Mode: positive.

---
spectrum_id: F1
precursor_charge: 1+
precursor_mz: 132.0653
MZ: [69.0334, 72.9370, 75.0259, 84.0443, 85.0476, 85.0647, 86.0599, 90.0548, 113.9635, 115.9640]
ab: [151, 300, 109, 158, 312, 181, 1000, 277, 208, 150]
ann: ["C4H5O+ (loss of CH5NO2)", null, null, "C4H6NO+ (loss of CH4O2)", null, null, "C4H8NO+ (loss of CH2O2)", "C3H8NO2+ (loss of C2H2O)", null, null]
Assignment: Ion C5H10NO3+, likely [M+H]+ of C5H9NO3; structure open. tR 1.8 min.

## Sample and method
Listed for the study as a whole: Bacteria, Fungi
Instrument: Q Exactive Plus
Preparation in this study: Wood shavings (20 mg) extracted in 50/50 methanol/water overnight; swabs extracted in ethanol; dried and reconstituted in 5% acetonitrile/water with 0.1% formic acid; reverse phase LC-MS/MS on Q Exactive Plus.
Study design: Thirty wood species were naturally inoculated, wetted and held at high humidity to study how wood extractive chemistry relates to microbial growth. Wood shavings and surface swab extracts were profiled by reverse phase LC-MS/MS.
Extract: 50% methanol soak
Material: wood shavings extract
Method: reverse phase LC-MS/MS, Q Exactive Plus
Data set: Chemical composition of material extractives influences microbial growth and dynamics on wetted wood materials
